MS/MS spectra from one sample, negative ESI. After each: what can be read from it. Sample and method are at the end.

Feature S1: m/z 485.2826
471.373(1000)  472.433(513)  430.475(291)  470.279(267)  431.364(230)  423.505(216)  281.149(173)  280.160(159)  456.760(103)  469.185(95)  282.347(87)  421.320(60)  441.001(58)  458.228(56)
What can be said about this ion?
Ion formula probably C29H42O4P-. A better scan would help confirm this. Some main peaks are unassigned, so the spectrum may be mixed. It comes off at 4805 s. CE 35.

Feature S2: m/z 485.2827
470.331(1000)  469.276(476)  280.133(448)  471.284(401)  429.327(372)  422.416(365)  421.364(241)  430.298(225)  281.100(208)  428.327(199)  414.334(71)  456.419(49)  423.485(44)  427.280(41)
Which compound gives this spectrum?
Ion formula probably C29H42O4P-. A better scan would help confirm this. Some main peaks are unassigned, so the spectrum may be mixed. It comes off at 4797 s. CE 35.

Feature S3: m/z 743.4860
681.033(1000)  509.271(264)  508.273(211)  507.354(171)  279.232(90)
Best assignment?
Ion formula probably C40H72O10P-. Some main peaks are unassigned, so the spectrum may be mixed. It comes off at 4687 s. CE 35.

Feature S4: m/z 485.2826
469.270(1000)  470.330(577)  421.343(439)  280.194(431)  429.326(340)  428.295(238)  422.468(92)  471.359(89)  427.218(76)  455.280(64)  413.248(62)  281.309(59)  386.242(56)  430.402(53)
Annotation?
Ion formula probably C29H42O4P-. A better scan would help confirm this. Some main peaks are unassigned, so the spectrum may be mixed. It comes off at 4787 s. CE 35.

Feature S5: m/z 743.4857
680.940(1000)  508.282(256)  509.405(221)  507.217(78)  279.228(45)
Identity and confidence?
Ion formula probably C40H72O10P-. Some main peaks are unassigned, so the spectrum may be mixed. It comes off at 4763 s. CE 35.

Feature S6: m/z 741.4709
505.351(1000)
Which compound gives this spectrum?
Candidate ion formulas, none certain: C42H65N2O9- (56% of fragment height). It comes off at 4736 s. CE 35.

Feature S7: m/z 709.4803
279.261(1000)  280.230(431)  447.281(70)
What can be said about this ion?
Ion formula probably C40H70O8P-. A better scan would help confirm this. Some main peaks are unassigned, so the spectrum may be mixed. It comes off at 4726 s. CE 35.

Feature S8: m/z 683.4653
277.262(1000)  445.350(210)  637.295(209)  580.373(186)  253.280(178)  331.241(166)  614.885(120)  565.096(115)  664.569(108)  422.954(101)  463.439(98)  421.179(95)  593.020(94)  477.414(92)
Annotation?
Ion formula probably C38H68O8P-. This ion alone may not settle the call. Some main peaks are unassigned, so the spectrum may be mixed. It comes off at 4684 s. CE 35.

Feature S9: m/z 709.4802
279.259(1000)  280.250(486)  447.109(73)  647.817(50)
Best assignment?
Ion formula probably C40H70O8P-. A better scan would help confirm this. Some main peaks are unassigned, so the spectrum may be mixed. It comes off at 4781 s. CE 35.

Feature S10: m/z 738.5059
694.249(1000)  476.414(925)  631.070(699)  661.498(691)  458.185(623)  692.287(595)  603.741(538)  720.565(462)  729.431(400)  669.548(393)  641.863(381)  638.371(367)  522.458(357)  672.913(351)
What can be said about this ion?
Ion formula probably C41H73NO8P-. A better scan would help confirm this. Some main peaks are unassigned, so the spectrum may be mixed. It comes off at 4788 s. CE 35.

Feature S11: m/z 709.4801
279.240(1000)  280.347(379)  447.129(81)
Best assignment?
Ion formula probably C40H70O8P-. A better scan would help confirm this. Some main peaks are unassigned, so the spectrum may be mixed. It comes off at 4722 s. CE 35.

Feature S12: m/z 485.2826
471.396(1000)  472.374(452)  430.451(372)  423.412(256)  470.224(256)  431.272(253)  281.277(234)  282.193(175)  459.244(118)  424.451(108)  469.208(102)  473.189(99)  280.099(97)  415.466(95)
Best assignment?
Ion formula probably C29H42O4P-. A better scan would help confirm this. Some main peaks are unassigned, so the spectrum may be mixed. It comes off at 4789 s. CE 35.

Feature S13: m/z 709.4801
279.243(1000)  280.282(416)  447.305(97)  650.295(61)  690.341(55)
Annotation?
Ion formula probably C40H70O8P-. A better scan would help confirm this. It comes off at 4788 s. CE 35.

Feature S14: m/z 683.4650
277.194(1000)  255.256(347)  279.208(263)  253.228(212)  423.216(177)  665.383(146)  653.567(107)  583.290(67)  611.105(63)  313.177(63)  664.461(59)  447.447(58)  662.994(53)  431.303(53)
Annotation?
Ion formula probably C38H68O8P-. A better scan would help confirm this. (p = 0.77). It comes off at 4786 s. CE 35.
Assigned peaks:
423.216 C19H36O8P-
277.194 C14H30O3P-

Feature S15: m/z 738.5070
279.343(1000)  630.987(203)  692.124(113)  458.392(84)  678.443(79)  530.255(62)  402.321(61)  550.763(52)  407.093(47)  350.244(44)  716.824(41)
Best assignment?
Ion formula probably C41H73NO8P-. Some main peaks are unassigned, so the spectrum may be mixed. It comes off at 4782 s. CE 35.

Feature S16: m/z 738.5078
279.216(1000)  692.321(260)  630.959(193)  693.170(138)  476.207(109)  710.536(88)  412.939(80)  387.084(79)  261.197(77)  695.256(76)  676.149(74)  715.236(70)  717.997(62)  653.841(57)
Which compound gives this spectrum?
Ion formula probably C41H73NO8P-. It comes off at 4721 s. CE 35.

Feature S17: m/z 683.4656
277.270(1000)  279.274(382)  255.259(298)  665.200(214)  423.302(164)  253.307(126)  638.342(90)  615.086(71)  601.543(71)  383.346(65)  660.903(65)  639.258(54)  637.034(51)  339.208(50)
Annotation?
Ion formula probably C38H68O8P-. A better scan would help confirm this. Some main peaks are unassigned, so the spectrum may be mixed. It comes off at 4808 s. CE 35.

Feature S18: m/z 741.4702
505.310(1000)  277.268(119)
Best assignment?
Candidate ion formulas, none certain: C40H70O10P- (81% of fragment height); C34H71N4O9P2- (86% of fragment height). If right, neutral C40H71O10P, [M-H]-. It comes off at 4765 s. CE 35.

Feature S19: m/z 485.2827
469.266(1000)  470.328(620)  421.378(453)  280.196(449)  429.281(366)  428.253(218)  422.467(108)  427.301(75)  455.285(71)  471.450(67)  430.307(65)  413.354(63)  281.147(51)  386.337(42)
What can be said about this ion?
Ion formula probably C29H42O4P-. A better scan would help confirm this. Some main peaks are unassigned, so the spectrum may be mixed. It comes off at 4791 s. CE 35.

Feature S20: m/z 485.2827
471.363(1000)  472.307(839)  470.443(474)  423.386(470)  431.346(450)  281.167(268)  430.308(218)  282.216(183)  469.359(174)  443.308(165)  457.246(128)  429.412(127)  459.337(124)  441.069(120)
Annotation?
Ion formula probably C29H42O4P-. A better scan would help confirm this. Some main peaks are unassigned, so the spectrum may be mixed. It comes off at 4791 s. CE 35.

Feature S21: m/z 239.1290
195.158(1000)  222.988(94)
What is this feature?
Ion formula probably C13H19O4-. A better scan would help confirm this. Some main peaks are unassigned, so the spectrum may be mixed. It comes off at 4704 s. CE 35.

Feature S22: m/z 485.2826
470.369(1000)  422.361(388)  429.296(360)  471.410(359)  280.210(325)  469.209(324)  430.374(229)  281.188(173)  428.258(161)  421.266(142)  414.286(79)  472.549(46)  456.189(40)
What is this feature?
Ion formula probably C29H42O4P-. A better scan would help confirm this. Some main peaks are unassigned, so the spectrum may be mixed. It comes off at 4794 s. CE 35.

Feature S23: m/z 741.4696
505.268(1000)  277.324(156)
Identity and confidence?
Candidate ion formulas, none certain: C42H65N2O9- (48% of fragment height). It comes off at 4713 s. CE 35.

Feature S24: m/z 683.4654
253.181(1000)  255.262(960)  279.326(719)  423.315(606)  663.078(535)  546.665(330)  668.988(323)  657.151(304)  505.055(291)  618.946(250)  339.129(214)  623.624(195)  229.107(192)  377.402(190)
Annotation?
Ion formula probably C38H68O8P-. Some main peaks are unassigned, so the spectrum may be mixed. It comes off at 4717 s. CE 35.

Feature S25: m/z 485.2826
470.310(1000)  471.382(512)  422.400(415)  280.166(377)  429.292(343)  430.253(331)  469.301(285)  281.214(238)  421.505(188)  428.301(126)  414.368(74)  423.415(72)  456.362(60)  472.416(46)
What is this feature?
Ion formula probably C29H42O4P-. A better scan would help confirm this. Some main peaks are unassigned, so the spectrum may be mixed. It comes off at 4800 s. CE 35.

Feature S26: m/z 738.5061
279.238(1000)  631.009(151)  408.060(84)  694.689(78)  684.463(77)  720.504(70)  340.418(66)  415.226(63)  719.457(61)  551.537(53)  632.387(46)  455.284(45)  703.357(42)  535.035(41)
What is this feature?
Ion formula probably C41H73NO8P-. Some main peaks are unassigned, so the spectrum may be mixed. It comes off at 4747 s. CE 35.

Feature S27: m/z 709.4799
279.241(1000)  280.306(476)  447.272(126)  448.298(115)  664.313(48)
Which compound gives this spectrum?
Ion formula probably C40H70O8P-. A better scan would help confirm this. Some main peaks are unassigned, so the spectrum may be mixed. It comes off at 4810 s. CE 35.

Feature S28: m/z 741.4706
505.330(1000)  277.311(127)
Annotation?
Ion formula probably C40H70O10P-. (p = 0.59). It comes off at 4739 s. CE 35.
Assigned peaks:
505.330 C26H50O7P-

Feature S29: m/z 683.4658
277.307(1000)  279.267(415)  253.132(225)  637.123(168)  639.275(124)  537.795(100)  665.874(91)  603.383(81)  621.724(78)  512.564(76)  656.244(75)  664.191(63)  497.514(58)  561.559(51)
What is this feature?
Ion formula probably C38H68O8P-. A better scan would help confirm this. Some main peaks are unassigned, so the spectrum may be mixed. It comes off at 4778 s. CE 35.

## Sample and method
Acquired on: LTQ-FT (Thermo Fisher Scientific)
Sample metadata: blank injection
Project: LC-MS analysis of parsley
Accession: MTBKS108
